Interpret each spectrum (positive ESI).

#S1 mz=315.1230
> 50 %: 149.0600 [C9H9O2+]. 10–50 %: 105.0337 [C7H5O+]. ≤ 10 %: 81.0702,95.0857,105.0700,107.0857,119.0857,133.1015,145.1014,157.1015,171.1173,187.1482,193.0497 [C10H9O4+],213.1283,255.1381,255.1750,283.1696,297.1853.
[M+H]+ of C18H18O5; probably Diethylene glycol dibenzoate, O=C(OCCOCCOC(=O)c1ccccc1)c1ccccc1 or a near isomer. Confidence 0.78. Retention 590 s.
Structure candidates for C18H18O5 [M+H]+, most likely first: Diethylene glycol dibenzoate, O=C(OCCOCCOC(=O)c1ccccc1)c1ccccc1: 30%; not listed: 70%

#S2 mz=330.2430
> 50 %: 81.0702 [C6H9+],93.0700 [C7H9+],95.0857 [C7H11+],121.1013,140.0705 [C7H10NO2+],149.0963 [C10H13O+],175.1485 [C13H19+],313.1805,330.2442 [precursor]. 10–50 %: 105.0703 [C8H9+],107.0857 [C8H11+],109.1012 [C8H13+],112.0758 [C6H10NO+],119.0858 [C9H11+],133.1013,147.1171 [C11H15+],239.1434,281.1525.
Composition C21H32NO2+; not identified further. Class: Prenol lipids. Confidence 0.99. Retention 597 s.

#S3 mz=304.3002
> 50 %: 304.3000 [precursor]. 10–50 %: 91.0543 [C7H7+],212.2374 [C14H30N+].
[M]+ of C21H38N: Benzododecinium, CCCCCCCCCCCC[N+](C)(C)Cc1ccccc1, or an isomer much like it. Confidence 0.97. Retention 580 s.
Structure candidates for C21H38N [M]+, most likely first: Benzododecinium, CCCCCCCCCCCC[N+](C)(C)Cc1ccccc1: 97%; not listed: 3%

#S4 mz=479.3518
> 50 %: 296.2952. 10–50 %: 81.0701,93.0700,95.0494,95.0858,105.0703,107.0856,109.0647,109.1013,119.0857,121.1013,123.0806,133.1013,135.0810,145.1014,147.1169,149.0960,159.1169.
Small ions: 159.1169 C12H15+, 149.0960 C10H13O+, 147.1169 C11H15+, 123.0806 C8H11O+, 119.0857 C9H11+, 109.1013 C8H13+, 109.0647 C7H9O+, 107.0856 C8H11+, 105.0703 C8H9+, 95.0858 C7H11+, 95.0494 C6H7O+, 93.0700 C7H9+, 81.0701 C6H9+. Formula candidates: C24H51N2O5S+, score 0.14. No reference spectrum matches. Retention 598 s.

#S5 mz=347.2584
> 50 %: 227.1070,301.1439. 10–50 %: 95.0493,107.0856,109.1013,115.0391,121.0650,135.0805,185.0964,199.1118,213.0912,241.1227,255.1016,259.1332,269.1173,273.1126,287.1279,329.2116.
Composition C22H35O3+; not identified further. This ion alone may not settle the call. Retention 584 s.

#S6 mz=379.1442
> 50 %: 121.1013,297.1620 [C17H26ClO2+]. 10–50 %: 95.0856 [C7H11+],107.0857 [C8H11+],109.1013 [C8H13+],135.0806,149.0965 [C10H13O+],159.1171 [C12H15+],179.1069 [C11H15O2+],187.1119 [C13H15O+],205.1227 [C13H17O2+],215.1799 [C16H23+],233.1172,243.1747 [C17H23O+],261.1858 [C17H25O2+],271.1697,279.1515 [C17H24ClO+],325.1569 [C18H26ClO3+].
Tentative composition C18H29Cl2O4+. Confidence 0.64. Retention 602 s.

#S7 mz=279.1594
> 50 %: 233.1539 [C15H21O2+],261.1488 [C16H21O3+]. 10–50 %: 93.0701 [C7H9+],95.0856 [C7H11+],107.0855 [C8H11+],109.1014 [C8H13+],133.1012,145.1011,149.0237 [C8H5O3+],163.1119 [C11H15O+],165.1276 [C11H17O+],191.1068 [C12H15O2+],219.1394,219.1738,247.1337 [C15H19O3+],247.1697,251.1432,261.1850.
Composition C16H23O4+; not identified further. A better scan would help confirm this. Confidence 0.97. Retention 590 s.

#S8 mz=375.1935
> 50 %: 107.0856 [C8H11+],205.1225 [C13H17O2+],233.1173 [C14H17O3+],251.1273 [C14H19O4+]. 10–50 %: 95.0857 [C7H11+],99.0806 [C6H11O+],109.1015 [C8H13+],119.0858 [C9H11+],121.1014,133.1013,135.0807,145.1013,159.1170 [C12H15+],165.0912 [C10H13O2+],187.1121 [C13H15O+],287.1045 [C15H20KO3+],343.1623,357.2058.
Tentative composition C20H32KO4+. A better scan would help confirm this. Confidence 0.88. Retention 589 s.

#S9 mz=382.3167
> 50 %: 89.0599 [C4H9O2+],107.0857 [C8H11+],195.1381 [C12H19O2+],301.2165,347.2219. 10–50 %: 93.0700 [C7H9+],95.0857 [C7H11+],109.1013 [C8H13+],119.0857 [C9H11+],121.1013,133.0863,133.1012,135.0806,145.1013,159.1170 [C12H15+],315.1959,329.1473,333.2064.
Likely formula C19H40O6 ([M+NH4]+, ion C19H44NO6+). Class: Organooxygen compounds. A better scan would help confirm this. Confidence 0.92. Retention 594 s.

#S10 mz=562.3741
> 50 %: 104.1071 [C5H14NO+],562.3776 [precursor]. 10–50 %: 81.0702 [C6H9+],93.0699 [C7H9+],95.0491 [C6H7O+],95.0857 [C7H11+],105.0701 [C8H9+],107.0857 [C8H11+],109.0648 [C7H9O+],109.1014 [C8H13+],119.0856 [C9H11+],121.1013,133.1015,135.0804,137.0963 [C9H13O+],145.1013,149.0962 [C10H13O+],161.0962 [C11H13O+].
Tentative composition C32H52NO7+. Confidence 0.87. Retention 582 s.

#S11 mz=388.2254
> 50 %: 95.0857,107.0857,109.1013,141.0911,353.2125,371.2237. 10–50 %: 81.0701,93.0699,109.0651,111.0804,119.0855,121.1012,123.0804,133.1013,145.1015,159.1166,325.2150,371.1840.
Small ions: 159.1166 C12H15+, 141.0911 C8H13O2+, 123.0804 C8H11O+, 119.0855 C9H11+, 111.0804 C7H11O+, 109.1013 C8H13+, 109.0651 C7H9O+, 107.0857 C8H11+, 95.0857 C7H11+, 93.0699 C7H9+, 81.0701 C6H9+. Formula: undetermined. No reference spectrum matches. Retention 595 s.

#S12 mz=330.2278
> 50 %: 295.1698,313.1808,330.2264 [precursor]. 10–50 %: 81.0701 [C6H9+],93.0700 [C7H9+],95.0856 [C7H11+],107.0856 [C8H11+],109.1014 [C8H13+],119.0859 [C9H11+],121.1011,133.1014,180.1022 [C10H14NO2+],253.1432 [C14H21O4+],267.1777,277.2165,281.1527,295.2259,312.1674.
Likely formula C17H28O5 ([M+NH4]+, ion C17H32NO5+). A better scan would help confirm this. Confidence 0.73. Retention 591 s.

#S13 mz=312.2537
> 50 %: 277.2164 [C18H29O2+]. 10–50 %: 81.0701 [C6H9+],93.0700 [C7H9+],95.0856 [C7H11+],107.0856 [C8H11+],109.1013 [C8H13+],121.1012,133.1013,135.1170 [C10H15+],147.1169 [C11H15+],161.1327 [C12H17+],245.1536,249.2213 [C17H29O+],277.1809,294.2144,295.1908,295.2269 [C18H31O3+],312.2524 [precursor].
Likely formula C18H30O3 ([M+NH4]+, ion C18H34NO3+). Confidence 0.90. Retention 579 s.

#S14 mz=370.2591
> 50 %: 209.1175 [C12H17O3+],237.1125. 10–50 %: 269.1387 [C14H21O5+],293.1752 [C17H25O4+],325.2015 [C18H29O5+]. ≤ 10 %: 153.0549,181.0498,191.1069,251.1276.
Tentative composition C20H36NO5+. Confidence 0.58. Retention 600 s.

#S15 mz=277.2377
> 50 %: 89.0599. 10–50 %: 85.1014 [C6H13+],107.0856 [C8H11+],121.1013,133.0863,137.0600,151.0968 [C6H15O4+],185.1326,217.1235,217.1591,245.1172,245.1539,259.1697. ≤ 10 %: 81.0702 [C6H9+],147.1171 [C11H15+],157.1015,199.1484,203.1068.
[M+H]+ of C15H32O4; a weak lead is 2-[2-(2-nonoxyethoxy)ethoxy]ethanol, CCCCCCCCCOCCOCCOCCO or something close to it. Confidence 0.51. Retention 594 s.
Structure candidates for C15H32O4 [M+H]+, most likely first: 2-[2-(2-nonoxyethoxy)ethoxy]ethanol, CCCCCCCCCOCCOCCOCCO: 25%; not listed: 75%

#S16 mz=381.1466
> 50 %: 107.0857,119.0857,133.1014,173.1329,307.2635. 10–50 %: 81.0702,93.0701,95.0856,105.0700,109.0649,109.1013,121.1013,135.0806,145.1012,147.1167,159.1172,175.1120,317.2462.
Small ions: 173.1329 C13H17+, 159.1172 C12H15+, 147.1167 C11H15+, 119.0857 C9H11+, 109.1013 C8H13+, 109.0649 C7H9O+, 107.0857 C8H11+, 105.0700 C8H9+, 95.0856 C7H11+, 93.0701 C7H9+, 81.0702 C6H9+. Formula: undetermined. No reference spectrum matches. Retention 592 s.

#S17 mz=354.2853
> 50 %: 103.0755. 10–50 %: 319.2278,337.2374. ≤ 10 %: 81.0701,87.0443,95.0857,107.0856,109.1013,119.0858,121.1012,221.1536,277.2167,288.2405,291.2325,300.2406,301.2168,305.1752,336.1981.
Small ions: 119.0858 C9H11+, 109.1013 C8H13+, 107.0856 C8H11+, 103.0755 C5H11O2+, 95.0857 C7H11+, 87.0443 C4H7O2+, 81.0701 C6H9+. Formula: undetermined. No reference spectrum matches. Retention 586 s.

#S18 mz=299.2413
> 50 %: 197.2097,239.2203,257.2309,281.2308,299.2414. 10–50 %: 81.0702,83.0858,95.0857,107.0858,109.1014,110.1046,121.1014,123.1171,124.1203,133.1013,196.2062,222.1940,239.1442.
Composition C17H32NO3+; not identified further. The selected precursor is its M+1 isotope peak. Retention 598 s.

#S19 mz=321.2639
> 50 %: 89.0598,191.1431,219.1382. 10–50 %: 81.0701 [C6H9+],95.0856 [C7H11+],97.0286 [C5H5O2+],107.0856 [C8H11+],109.1011 [C8H13+],111.1170 [C8H15+],119.0856 [C9H11+],121.1013,133.0859,133.1011,173.1326 [C13H17+],195.1226 [C8H19O5+],289.1810,303.1970,303.2333.
Likely formula C17H36O5 ([M+H]+, ion C17H37O5+). Class: Organooxygen compounds. Confidence 0.96. Retention 594 s.

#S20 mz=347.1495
> 50 %: 93.0700 [C7H9+],95.0493 [C6H7O+],95.0856 [C7H11+],105.0700 [C8H9+],107.0857 [C8H11+],109.0651 [C7H9O+],109.1014 [C8H13+],119.0858 [C9H11+],121.1013,135.0806,145.1011,159.1170 [C12H15+],227.1075 [C15H15O2+],301.1434 [C18H21O4+],315.1953,329.1743,329.2114,347.1472 [precursor].
Tentative composition C19H23O6+. Confidence 0.81. Retention 586 s.

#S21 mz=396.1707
> 50 %: 233.1174,251.1279,289.1801,325.1566,343.1670. 10–50 %: 107.0856 [C8H11+],119.0856 [C9H11+],145.1013,159.1170 [C12H15+],165.0912 [C10H13O2+],187.1119 [C13H15O+],193.0860 [C11H13O3+],205.1225 [C13H17O2+],243.1748 [C17H23O+],261.1852 [C17H25O2+],271.1695,307.1905,379.1413.
Tentative composition C18H32Cl2NO4+. Confidence 0.80. Retention 588 s.

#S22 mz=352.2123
> 50 %: 95.0857 [C7H11+],173.1327 [C13H17+],299.2001,317.2114,335.2225. 10–50 %: 81.0702 [C6H9+],93.0700 [C7H9+],107.0857 [C8H11+],109.1013 [C8H13+],119.0858 [C9H11+],121.1013,133.1012,147.1169 [C11H15+],159.1169 [C12H15+],289.2163,303.1594 [C18H23O4+],303.1962,335.1852 [C19H27O5+].
Likely formula C19H26O5 ([M+NH4]+, ion C19H30NO5+). Confidence 0.98. Retention 586 s.

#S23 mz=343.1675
> 50 %: 107.0857 [C8H11+],121.1013,149.0964 [C10H13O+],187.1121 [C13H15O+],205.1226 [C13H17O2+],243.1747 [C17H23O+],271.1696 [C18H23O2+],325.1546. 10–50 %: 95.0857 [C7H11+],109.1014 [C8H13+],133.1014,135.0806,159.1170 [C12H15+],233.1174,261.1855 [C17H25O2+],289.1805 [C18H25O3+],297.1608,307.1454 [C18H24ClO2+].
Tentative composition C18H28ClO4+. This ion alone may not settle the call. Confidence 0.89. Retention 595 s.

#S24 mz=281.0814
> 50 %: 116.0530 [C5H10NS+]. 10–50 %: 88.0218 [C3H6NS+],95.0856 [C7H11+],109.1013 [C8H13+],148.0252 [C5H10NS2+],249.1489. ≤ 10 %: 81.0702 [C6H9+],93.0701 [C7H9+],107.0855 [C8H11+],119.0858 [C9H11+],121.1015,147.1170,157.1013,221.1541,235.1699,239.1432,263.1429,263.2010.
Likely formula C10H20N2OS3 ([M+H]+, ion C10H21N2OS3+). A better scan would help confirm this. Confidence 0.90. Retention 584 s.
Structure candidates for C10H20N2OS3 [M+H]+, most likely first: S-(diethylcarbamothioylsulfanyl) N,N-diethylcarbamothioate, CCN(CC)C(=O)SSC(=S)N(CC)CC: 22%; not listed: 78%

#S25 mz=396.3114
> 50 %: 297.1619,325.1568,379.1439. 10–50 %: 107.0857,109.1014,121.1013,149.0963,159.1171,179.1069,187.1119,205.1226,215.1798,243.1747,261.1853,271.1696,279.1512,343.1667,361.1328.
Likely formula C23H38O4 ([M+NH4]+, ion C23H42NO4+). Some main peaks are unassigned, so the spectrum may be mixed. Retention 599 s.

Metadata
Source given for the study: Ocean Environmental Samples
Acquired on: Q Exactive
Run details: method: Q Exactive
Study: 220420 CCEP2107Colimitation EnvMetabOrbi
Keywords: Ocean
